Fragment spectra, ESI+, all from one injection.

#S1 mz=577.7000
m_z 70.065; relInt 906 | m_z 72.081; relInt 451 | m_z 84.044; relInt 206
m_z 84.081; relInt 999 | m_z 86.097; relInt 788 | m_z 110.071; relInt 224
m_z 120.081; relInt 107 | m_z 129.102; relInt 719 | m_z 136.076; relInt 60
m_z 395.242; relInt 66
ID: Low-mass fragments fit 136.076 C8H10NO+, 129.102 C6H13N2O+, 120.081 C8H10N+, 110.071 C5H8N3+, 86.097 C5H12N+, 84.081 C5H10N+, 84.044 C4H6NO+, 72.081 C4H10N+, 70.065 C4H8N+. Often a marker: 110.071 (histidine immonium), 86.097 (leucine or isoleucine immonium), 84.081 (lysine or pipecolate immonium); isomers are possible. No formula scored well. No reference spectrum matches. RT 3.4 min.

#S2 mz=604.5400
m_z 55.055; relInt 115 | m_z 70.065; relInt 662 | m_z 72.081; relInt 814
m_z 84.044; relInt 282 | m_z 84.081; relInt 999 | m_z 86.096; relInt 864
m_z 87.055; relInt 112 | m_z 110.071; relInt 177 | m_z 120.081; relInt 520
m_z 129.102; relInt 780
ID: Low-mass fragments fit 129.102 C6H13N2O+, 120.081 C8H10N+, 110.071 C5H8N3+, 87.055 C3H7N2O+, 86.096 C5H12N+, 84.081 C5H10N+, 84.044 C4H6NO+, 72.081 C4H10N+, 70.065 C4H8N+, 55.055 C4H7+. Often a marker: 120.081 (phenylalanine immonium), 110.071 (histidine immonium), 86.096 (leucine or isoleucine immonium); isomers are possible. Tentative formulas, best first: C37H70N3O3+ 0.14. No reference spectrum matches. RT 3.5 min.

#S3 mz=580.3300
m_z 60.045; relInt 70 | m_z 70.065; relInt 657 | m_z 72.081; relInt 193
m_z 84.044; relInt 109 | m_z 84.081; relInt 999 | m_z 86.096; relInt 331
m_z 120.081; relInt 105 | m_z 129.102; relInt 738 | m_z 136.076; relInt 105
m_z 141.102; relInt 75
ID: Low-mass fragments fit 141.102 C7H13N2O+, 136.076 C8H10NO+, 129.102 C6H13N2O+, 120.081 C8H10N+, 86.096 C5H12N+, 84.081 C5H10N+, 84.044 C4H6NO+, 72.081 C4H10N+, 70.065 C4H8N+, 60.045 C2H6NO+. Often a marker: 86.096 (leucine or isoleucine immonium), 84.081 (lysine or pipecolate immonium), 70.065 (proline immonium); isomers are possible. No formula scored well. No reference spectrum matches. RT 3.6 min.

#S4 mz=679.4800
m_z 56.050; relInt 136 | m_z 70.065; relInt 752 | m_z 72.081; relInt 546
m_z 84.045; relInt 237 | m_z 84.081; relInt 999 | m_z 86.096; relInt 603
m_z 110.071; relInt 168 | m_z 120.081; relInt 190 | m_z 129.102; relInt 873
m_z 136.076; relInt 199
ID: Low-mass fragments fit 136.076 C8H10NO+, 129.102 C6H13N2O+, 120.081 C8H10N+, 110.071 C5H8N3+, 86.096 C5H12N+, 84.081 C5H10N+, 84.045 C4H6NO+, 72.081 C4H10N+, 70.065 C4H8N+, 56.050 C3H6N+. Often a marker: 136.076 (tyrosine immonium), 120.081 (phenylalanine immonium), 110.071 (histidine immonium); isomers are possible. No formula scored well. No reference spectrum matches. RT 3.6 min.

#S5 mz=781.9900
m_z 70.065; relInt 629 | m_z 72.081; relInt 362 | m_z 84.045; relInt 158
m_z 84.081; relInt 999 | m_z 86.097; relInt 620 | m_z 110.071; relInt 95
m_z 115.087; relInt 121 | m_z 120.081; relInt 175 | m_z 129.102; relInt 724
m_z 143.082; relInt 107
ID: Low-mass fragments fit 143.082 C6H11N2O2+, 129.102 C6H13N2O+, 120.081 C8H10N+, 115.087 C5H11N2O+, 110.071 C5H8N3+, 86.097 C5H12N+, 84.081 C5H10N+, 84.045 C4H6NO+, 72.081 C4H10N+, 70.065 C4H8N+. Often a marker: 120.081 (phenylalanine immonium), 86.097 (leucine or isoleucine immonium), 84.081 (lysine or pipecolate immonium); isomers are possible. No formula scored well. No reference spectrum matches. RT 3.6 min.

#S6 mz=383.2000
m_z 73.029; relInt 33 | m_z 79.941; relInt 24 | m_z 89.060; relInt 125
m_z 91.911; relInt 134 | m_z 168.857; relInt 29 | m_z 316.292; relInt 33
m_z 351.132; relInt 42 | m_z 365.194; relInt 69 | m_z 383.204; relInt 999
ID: Low-mass fragments fit 89.060 C4H9O2+, 73.029 C3H5O2+. Often a marker: 89.060 (polyethylene glycol unit); isomers are possible. No formula scored well. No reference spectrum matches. RT 3.7 min.

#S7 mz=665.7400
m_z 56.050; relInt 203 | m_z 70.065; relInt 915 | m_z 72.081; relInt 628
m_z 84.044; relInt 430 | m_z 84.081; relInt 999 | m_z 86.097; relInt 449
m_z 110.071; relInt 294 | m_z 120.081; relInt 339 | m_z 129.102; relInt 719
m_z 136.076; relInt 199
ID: Low-mass fragments fit 136.076 C8H10NO+, 129.102 C6H13N2O+, 120.081 C8H10N+, 110.071 C5H8N3+, 86.097 C5H12N+, 84.081 C5H10N+, 84.044 C4H6NO+, 72.081 C4H10N+, 70.065 C4H8N+, 56.050 C3H6N+. Often a marker: 136.076 (tyrosine immonium), 120.081 (phenylalanine immonium), 110.071 (histidine immonium); isomers are possible. No formula scored well. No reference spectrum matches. RT 3.8 min.

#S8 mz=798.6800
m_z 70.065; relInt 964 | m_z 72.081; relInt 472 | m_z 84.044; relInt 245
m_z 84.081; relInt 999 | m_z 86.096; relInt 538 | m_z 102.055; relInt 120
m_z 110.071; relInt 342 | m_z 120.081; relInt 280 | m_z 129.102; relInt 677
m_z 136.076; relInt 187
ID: Low-mass fragments fit 136.076 C8H10NO+, 129.102 C6H13N2O+, 120.081 C8H10N+, 110.071 C5H8N3+, 102.055 C4H8NO2+, 86.096 C5H12N+, 84.081 C5H10N+, 84.044 C4H6NO+, 72.081 C4H10N+, 70.065 C4H8N+. Often a marker: 136.076 (tyrosine immonium), 120.081 (phenylalanine immonium), 110.071 (histidine immonium); isomers are possible. No formula scored well. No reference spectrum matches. RT 3.8 min.

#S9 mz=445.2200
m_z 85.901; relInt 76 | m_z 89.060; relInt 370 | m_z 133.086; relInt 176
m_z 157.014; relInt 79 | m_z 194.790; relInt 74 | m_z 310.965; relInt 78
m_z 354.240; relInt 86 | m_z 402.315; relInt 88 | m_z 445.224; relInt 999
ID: Low-mass fragments fit 133.086 C6H13O3+, 89.060 C4H9O2+. Often a marker: 133.086 (polyethylene glycol unit), 89.060 (polyethylene glycol unit); isomers are possible. No formula scored well. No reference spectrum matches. RT 3.8 min.

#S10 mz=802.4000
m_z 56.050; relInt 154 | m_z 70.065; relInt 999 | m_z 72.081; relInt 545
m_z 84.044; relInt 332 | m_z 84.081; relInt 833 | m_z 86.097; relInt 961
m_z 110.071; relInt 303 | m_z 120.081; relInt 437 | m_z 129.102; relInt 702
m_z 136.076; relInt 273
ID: Low-mass fragments fit 136.076 C8H10NO+, 129.102 C6H13N2O+, 120.081 C8H10N+, 110.071 C5H8N3+, 86.097 C5H12N+, 84.081 C5H10N+, 84.044 C4H6NO+, 72.081 C4H10N+, 70.065 C4H8N+, 56.050 C3H6N+. Often a marker: 136.076 (tyrosine immonium), 120.081 (phenylalanine immonium), 110.071 (histidine immonium); isomers are possible. No formula scored well. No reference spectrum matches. RT 3.9 min.

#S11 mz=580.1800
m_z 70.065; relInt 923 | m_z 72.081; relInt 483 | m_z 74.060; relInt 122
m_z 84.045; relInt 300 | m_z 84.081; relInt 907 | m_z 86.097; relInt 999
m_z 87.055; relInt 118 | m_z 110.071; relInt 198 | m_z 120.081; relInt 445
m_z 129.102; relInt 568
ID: Low-mass fragments fit 129.102 C6H13N2O+, 120.081 C8H10N+, 110.071 C5H8N3+, 87.055 C3H7N2O+, 86.097 C5H12N+, 84.081 C5H10N+, 84.045 C4H6NO+, 74.060 C3H8NO+, 72.081 C4H10N+, 70.065 C4H8N+. Often a marker: 120.081 (phenylalanine immonium), 110.071 (histidine immonium), 86.097 (leucine or isoleucine immonium); isomers are possible. No formula scored well. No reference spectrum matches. RT 4.0 min.

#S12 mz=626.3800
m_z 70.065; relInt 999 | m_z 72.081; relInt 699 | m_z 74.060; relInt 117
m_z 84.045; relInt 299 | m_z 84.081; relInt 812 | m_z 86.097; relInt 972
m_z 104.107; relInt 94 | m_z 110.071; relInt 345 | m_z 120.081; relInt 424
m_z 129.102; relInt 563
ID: Low-mass fragments fit 129.102 C6H13N2O+, 120.081 C8H10N+, 110.071 C5H8N3+, 104.107 C5H14NO+, 86.097 C5H12N+, 84.081 C5H10N+, 84.045 C4H6NO+, 74.060 C3H8NO+, 72.081 C4H10N+, 70.065 C4H8N+. Often a marker: 120.081 (phenylalanine immonium), 110.071 (histidine immonium), 86.097 (leucine or isoleucine immonium); isomers are possible. Tentative formulas, best first: C35H52N3O7+ 0.29. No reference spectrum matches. RT 4.0 min.

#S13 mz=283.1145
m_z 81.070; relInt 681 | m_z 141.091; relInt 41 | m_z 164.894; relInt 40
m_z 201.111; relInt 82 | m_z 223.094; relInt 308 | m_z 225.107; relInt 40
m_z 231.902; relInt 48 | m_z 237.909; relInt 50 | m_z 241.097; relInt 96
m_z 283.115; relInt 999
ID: Ion formula C12H20NaO6+; adduct and structure open. A better scan would help confirm this. RT 4.1 min.
Possible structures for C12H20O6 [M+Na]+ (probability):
  2,2-bis(acetyloxymethyl)butyl acetate, CCC(COC(C)=O)(COC(C)=O)COC(C)=O (0.08)
  COC1(C)CC(OC(C)=O)OC(C)C1OC(C)=O (0.06)
  CC(=O)OC(C)(C)C1C(CO)OOC1C1(C)CO1 (in silico) (0.05)
  methyl 5-acetyloxy-2-(acetyloxymethyl)hexanoate, COC(=O)C(CCC(C)OC(C)=O)COC(C)=O (0.04)
  not listed (0.77)
Peak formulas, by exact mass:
  81.070 = C6H9+
  141.091 = C8H13O2+
  201.111 = C10H17O4+
  223.094 = C10H16NaO4+
  283.115 = C12H20NaO6+ precursor

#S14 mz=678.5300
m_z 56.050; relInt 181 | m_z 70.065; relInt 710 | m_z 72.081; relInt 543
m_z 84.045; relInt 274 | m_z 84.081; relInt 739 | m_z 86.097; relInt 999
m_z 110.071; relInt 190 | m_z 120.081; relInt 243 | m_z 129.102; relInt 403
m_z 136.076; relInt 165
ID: Ion formula probably C40H72NO7+. RT 4.2 min.
Peak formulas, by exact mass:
  56.050 = C3H6N+
  70.065 = C4H8N+
  72.081 = C4H10N+
  84.045 = C4H6NO+
  84.081 = C5H10N+
  86.097 = C5H12N+
  120.081 = C8H10N+
  136.076 = C8H10NO+

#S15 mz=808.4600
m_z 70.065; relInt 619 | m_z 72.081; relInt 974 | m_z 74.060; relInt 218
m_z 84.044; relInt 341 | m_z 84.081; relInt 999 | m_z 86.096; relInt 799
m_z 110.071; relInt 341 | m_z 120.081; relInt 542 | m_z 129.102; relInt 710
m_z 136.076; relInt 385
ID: Low-mass fragments fit 136.076 C8H10NO+, 129.102 C6H13N2O+, 120.081 C8H10N+, 110.071 C5H8N3+, 86.096 C5H12N+, 84.081 C5H10N+, 84.044 C4H6NO+, 74.060 C3H8NO+, 72.081 C4H10N+, 70.065 C4H8N+. Often a marker: 136.076 (tyrosine immonium), 120.081 (phenylalanine immonium), 110.071 (histidine immonium); isomers are possible. No formula scored well. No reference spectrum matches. RT 4.2 min.

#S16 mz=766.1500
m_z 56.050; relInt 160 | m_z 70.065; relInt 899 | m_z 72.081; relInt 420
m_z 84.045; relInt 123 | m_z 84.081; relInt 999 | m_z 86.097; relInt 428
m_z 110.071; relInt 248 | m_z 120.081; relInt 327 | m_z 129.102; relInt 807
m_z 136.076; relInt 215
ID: Low-mass fragments fit 136.076 C8H10NO+, 129.102 C6H13N2O+, 120.081 C8H10N+, 110.071 C5H8N3+, 86.097 C5H12N+, 84.081 C5H10N+, 84.045 C4H6NO+, 72.081 C4H10N+, 70.065 C4H8N+, 56.050 C3H6N+. Often a marker: 136.076 (tyrosine immonium), 120.081 (phenylalanine immonium), 110.071 (histidine immonium); isomers are possible. No formula scored well. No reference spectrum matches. RT 4.2 min.

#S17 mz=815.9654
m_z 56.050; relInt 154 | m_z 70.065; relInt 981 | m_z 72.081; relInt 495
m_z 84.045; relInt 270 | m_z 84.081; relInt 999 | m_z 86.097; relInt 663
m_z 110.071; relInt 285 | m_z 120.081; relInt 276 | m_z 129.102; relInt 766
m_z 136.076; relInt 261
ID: Low-mass fragments fit 136.076 C8H10NO+, 129.102 C6H13N2O+, 120.081 C8H10N+, 110.071 C5H8N3+, 86.097 C5H12N+, 84.081 C5H10N+, 84.045 C4H6NO+, 72.081 C4H10N+, 70.065 C4H8N+, 56.050 C3H6N+. Often a marker: 136.076 (tyrosine immonium), 120.081 (phenylalanine immonium), 110.071 (histidine immonium); isomers are possible. No formula scored well. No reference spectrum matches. RT 4.2 min.

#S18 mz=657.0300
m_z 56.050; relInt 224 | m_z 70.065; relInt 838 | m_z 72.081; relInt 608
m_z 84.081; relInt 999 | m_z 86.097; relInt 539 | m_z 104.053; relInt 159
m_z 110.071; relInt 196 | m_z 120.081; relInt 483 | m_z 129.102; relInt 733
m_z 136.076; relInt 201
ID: Low-mass fragments fit 136.076 C8H10NO+, 129.102 C6H13N2O+, 120.081 C8H10N+, 110.071 C5H8N3+, 86.097 C5H12N+, 84.081 C5H10N+, 72.081 C4H10N+, 70.065 C4H8N+, 56.050 C3H6N+. Often a marker: 136.076 (tyrosine immonium), 120.081 (phenylalanine immonium), 110.071 (histidine immonium); isomers are possible. No formula scored well. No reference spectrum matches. RT 4.2 min.

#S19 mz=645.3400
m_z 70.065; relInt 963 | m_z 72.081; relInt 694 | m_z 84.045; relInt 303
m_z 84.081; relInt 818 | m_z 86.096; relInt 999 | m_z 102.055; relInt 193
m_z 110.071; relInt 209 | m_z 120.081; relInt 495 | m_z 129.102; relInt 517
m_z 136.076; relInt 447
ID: Low-mass fragments fit 136.076 C8H10NO+, 129.102 C6H13N2O+, 120.081 C8H10N+, 110.071 C5H8N3+, 102.055 C4H8NO2+, 86.096 C5H12N+, 84.081 C5H10N+, 84.045 C4H6NO+, 72.081 C4H10N+, 70.065 C4H8N+. Often a marker: 136.076 (tyrosine immonium), 120.081 (phenylalanine immonium), 110.071 (histidine immonium); isomers are possible. No formula scored well. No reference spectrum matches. RT 4.2 min.

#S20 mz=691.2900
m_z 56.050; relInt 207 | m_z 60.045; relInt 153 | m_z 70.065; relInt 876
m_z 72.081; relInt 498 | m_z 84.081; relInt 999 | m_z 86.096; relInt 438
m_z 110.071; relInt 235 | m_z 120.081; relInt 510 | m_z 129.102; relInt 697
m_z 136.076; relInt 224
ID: Low-mass fragments fit 136.076 C8H10NO+, 129.102 C6H13N2O+, 120.081 C8H10N+, 110.071 C5H8N3+, 86.096 C5H12N+, 84.081 C5H10N+, 72.081 C4H10N+, 70.065 C4H8N+, 60.045 C2H6NO+, 56.050 C3H6N+. Often a marker: 136.076 (tyrosine immonium), 120.081 (phenylalanine immonium), 110.071 (histidine immonium); isomers are possible. No formula scored well. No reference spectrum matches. RT 4.2 min.

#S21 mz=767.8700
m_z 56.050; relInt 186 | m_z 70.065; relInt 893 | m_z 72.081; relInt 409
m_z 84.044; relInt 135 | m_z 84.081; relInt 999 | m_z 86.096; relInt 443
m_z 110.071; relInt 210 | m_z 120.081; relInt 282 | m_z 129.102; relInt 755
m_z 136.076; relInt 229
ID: Low-mass fragments fit 136.076 C8H10NO+, 129.102 C6H13N2O+, 120.081 C8H10N+, 110.071 C5H8N3+, 86.096 C5H12N+, 84.081 C5H10N+, 84.044 C4H6NO+, 72.081 C4H10N+, 70.065 C4H8N+, 56.050 C3H6N+. Often a marker: 136.076 (tyrosine immonium), 120.081 (phenylalanine immonium), 110.071 (histidine immonium); isomers are possible. No formula scored well. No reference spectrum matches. RT 4.3 min.

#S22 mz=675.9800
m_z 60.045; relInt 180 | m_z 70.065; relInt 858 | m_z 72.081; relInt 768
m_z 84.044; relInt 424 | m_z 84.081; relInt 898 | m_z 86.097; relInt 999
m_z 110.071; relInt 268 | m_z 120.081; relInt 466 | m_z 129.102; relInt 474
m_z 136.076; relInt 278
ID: Low-mass fragments fit 136.076 C8H10NO+, 129.102 C6H13N2O+, 120.081 C8H10N+, 110.071 C5H8N3+, 86.097 C5H12N+, 84.081 C5H10N+, 84.044 C4H6NO+, 72.081 C4H10N+, 70.065 C4H8N+, 60.045 C2H6NO+. Often a marker: 136.076 (tyrosine immonium), 120.081 (phenylalanine immonium), 110.071 (histidine immonium); isomers are possible. No formula scored well. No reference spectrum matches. RT 4.3 min.

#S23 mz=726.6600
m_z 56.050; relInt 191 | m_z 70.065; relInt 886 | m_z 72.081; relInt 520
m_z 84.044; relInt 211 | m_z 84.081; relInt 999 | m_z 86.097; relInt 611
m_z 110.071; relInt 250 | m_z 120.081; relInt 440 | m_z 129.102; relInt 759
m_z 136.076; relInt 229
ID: Low-mass fragments fit 136.076 C8H10NO+, 129.102 C6H13N2O+, 120.081 C8H10N+, 110.071 C5H8N3+, 86.097 C5H12N+, 84.081 C5H10N+, 84.044 C4H6NO+, 72.081 C4H10N+, 70.065 C4H8N+, 56.050 C3H6N+. Often a marker: 136.076 (tyrosine immonium), 120.081 (phenylalanine immonium), 110.071 (histidine immonium); isomers are possible. No formula scored well. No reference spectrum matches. RT 4.3 min.

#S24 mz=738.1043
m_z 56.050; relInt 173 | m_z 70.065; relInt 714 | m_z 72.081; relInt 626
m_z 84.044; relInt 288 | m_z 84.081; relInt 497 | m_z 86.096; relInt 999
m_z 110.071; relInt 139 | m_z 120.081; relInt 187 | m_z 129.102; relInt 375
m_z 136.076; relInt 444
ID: Low-mass fragments fit 136.076 C8H10NO+, 129.102 C6H13N2O+, 120.081 C8H10N+, 110.071 C5H8N3+, 86.096 C5H12N+, 84.081 C5H10N+, 84.044 C4H6NO+, 72.081 C4H10N+, 70.065 C4H8N+, 56.050 C3H6N+. Often a marker: 136.076 (tyrosine immonium), 120.081 (phenylalanine immonium), 86.096 (leucine or isoleucine immonium); isomers are possible. No formula scored well. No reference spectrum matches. RT 4.3 min.

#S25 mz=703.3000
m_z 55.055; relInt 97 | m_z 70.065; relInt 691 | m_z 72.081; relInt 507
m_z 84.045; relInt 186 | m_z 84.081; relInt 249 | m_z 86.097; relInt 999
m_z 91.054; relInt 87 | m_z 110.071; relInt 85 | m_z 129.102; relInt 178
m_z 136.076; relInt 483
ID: Low-mass fragments fit 136.076 C8H10NO+, 129.102 C6H13N2O+, 110.071 C5H8N3+, 91.054 C7H7+, 86.097 C5H12N+, 84.081 C5H10N+, 84.045 C4H6NO+, 72.081 C4H10N+, 70.065 C4H8N+, 55.055 C4H7+. Often a marker: 136.076 (tyrosine immonium), 86.097 (leucine or isoleucine immonium), 84.081 (lysine or pipecolate immonium); isomers are possible. Tentative formulas, best first: C34H47N4O10S+ 0.09. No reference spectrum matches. RT 4.4 min.

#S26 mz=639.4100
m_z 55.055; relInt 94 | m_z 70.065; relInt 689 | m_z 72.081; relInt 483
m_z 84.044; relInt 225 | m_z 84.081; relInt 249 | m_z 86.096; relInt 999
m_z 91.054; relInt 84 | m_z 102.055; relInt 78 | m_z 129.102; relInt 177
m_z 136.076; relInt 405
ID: Low-mass fragments fit 136.076 C8H10NO+, 129.102 C6H13N2O+, 102.055 C4H8NO2+, 91.054 C7H7+, 86.096 C5H12N+, 84.081 C5H10N+, 84.044 C4H6NO+, 72.081 C4H10N+, 70.065 C4H8N+, 55.055 C4H7+. Often a marker: 136.076 (tyrosine immonium), 86.096 (leucine or isoleucine immonium), 84.081 (lysine or pipecolate immonium); isomers are possible. No formula scored well. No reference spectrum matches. RT 4.4 min.

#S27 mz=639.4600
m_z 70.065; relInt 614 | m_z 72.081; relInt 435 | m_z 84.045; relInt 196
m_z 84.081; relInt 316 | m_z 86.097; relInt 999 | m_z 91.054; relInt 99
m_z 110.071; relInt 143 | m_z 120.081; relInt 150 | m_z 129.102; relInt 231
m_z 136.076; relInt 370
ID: Low-mass fragments fit 136.076 C8H10NO+, 129.102 C6H13N2O+, 120.081 C8H10N+, 110.071 C5H8N3+, 91.054 C7H7+, 86.097 C5H12N+, 84.081 C5H10N+, 84.045 C4H6NO+, 72.081 C4H10N+, 70.065 C4H8N+. Often a marker: 136.076 (tyrosine immonium), 86.097 (leucine or isoleucine immonium), 84.081 (lysine or pipecolate immonium); isomers are possible. No formula scored well. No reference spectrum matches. RT 4.4 min.

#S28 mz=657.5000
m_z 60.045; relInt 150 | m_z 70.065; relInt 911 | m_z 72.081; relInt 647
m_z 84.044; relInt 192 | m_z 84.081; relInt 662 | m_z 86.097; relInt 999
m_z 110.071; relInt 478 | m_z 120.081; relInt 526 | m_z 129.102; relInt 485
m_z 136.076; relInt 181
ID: Low-mass fragments fit 136.076 C8H10NO+, 129.102 C6H13N2O+, 120.081 C8H10N+, 110.071 C5H8N3+, 86.097 C5H12N+, 84.081 C5H10N+, 84.044 C4H6NO+, 72.081 C4H10N+, 70.065 C4H8N+, 60.045 C2H6NO+. Often a marker: 136.076 (tyrosine immonium), 120.081 (phenylalanine immonium), 110.071 (histidine immonium); isomers are possible. No formula scored well. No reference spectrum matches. RT 4.4 min.

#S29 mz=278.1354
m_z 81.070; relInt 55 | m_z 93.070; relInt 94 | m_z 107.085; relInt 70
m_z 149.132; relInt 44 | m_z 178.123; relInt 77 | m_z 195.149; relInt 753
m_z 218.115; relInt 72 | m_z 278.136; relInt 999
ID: Ion formula probably C13H21NNaO4+. A better scan would help confirm this. RT 4.4 min.

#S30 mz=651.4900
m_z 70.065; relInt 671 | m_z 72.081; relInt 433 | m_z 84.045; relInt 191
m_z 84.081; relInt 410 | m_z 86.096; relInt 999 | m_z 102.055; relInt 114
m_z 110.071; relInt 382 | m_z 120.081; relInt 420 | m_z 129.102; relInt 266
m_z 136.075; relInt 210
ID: Low-mass fragments fit 136.075 C8H10NO+, 129.102 C6H13N2O+, 120.081 C8H10N+, 110.071 C5H8N3+, 102.055 C4H8NO2+, 86.096 C5H12N+, 84.081 C5H10N+, 84.045 C4H6NO+, 72.081 C4H10N+, 70.065 C4H8N+. Often a marker: 136.075 (tyrosine immonium), 120.081 (phenylalanine immonium), 110.071 (histidine immonium); isomers are possible. No formula scored well. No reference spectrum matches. RT 4.5 min.

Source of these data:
Source: Mus musculus
Mass spectrometer: Q Exactive
Preparation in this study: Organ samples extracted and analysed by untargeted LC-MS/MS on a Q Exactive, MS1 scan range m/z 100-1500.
Material: thymus
Sex: female
Project: ABX 3D Mouse Plates 22-28
